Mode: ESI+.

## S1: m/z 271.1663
+++ (> 25 %): 271.1664 [precursor]. ++ (5–25 %): 70.9302,84.9595,93.0311,113.1355,120.0100,124.0864 [C6H10N3+],148.0864 [C8H10N3+],189.1134 [C10H13N4+ loss of C4H6N2],206.9259,220.9042.
Interpretation: Ion C14H19N6+, likely [M+H]+ of C14H18N6; structure open. A better scan would help confirm this. Retention 165 s.

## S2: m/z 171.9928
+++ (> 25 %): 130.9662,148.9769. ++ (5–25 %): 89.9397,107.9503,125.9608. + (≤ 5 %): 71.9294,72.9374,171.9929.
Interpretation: Reads as inorganic or metal-containing ion. Retention 176 s.

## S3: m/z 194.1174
+++ (> 25 %): 135.0438 [C8H7O2+ loss of C3H9N],194.1171 [precursor]. ++ (5–25 %): 58.0655 [C3H8N+]. + (≤ 5 %): 107.0488,111.9679.
Interpretation: [M]+ of C11H16NO2; best candidate, uncertain: (4-carboxyphenyl)methyl-trimethylazanium, C[N+](C)(C)Cc1ccc(C(=O)O)cc1. Retention 167 s.
Candidates for C11H16NO2 [M]+, with the chance of each: (4-carboxyphenyl)methyl-trimethylazanium, C[N+](C)(C)Cc1ccc(C(=O)O)cc1, p=58% | (3-carboxyphenyl)methyl-trimethylazanium, C[N+](C)(C)Cc1cccc(C(=O)O)c1, p=6% | not listed, p=36%

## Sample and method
Acquired on: Q Exactive
Material: drug tablet or capsule
Treatment: Amoxicillin
Drug class: beta-lactam
Extract: methanol-water (1:1)
Method: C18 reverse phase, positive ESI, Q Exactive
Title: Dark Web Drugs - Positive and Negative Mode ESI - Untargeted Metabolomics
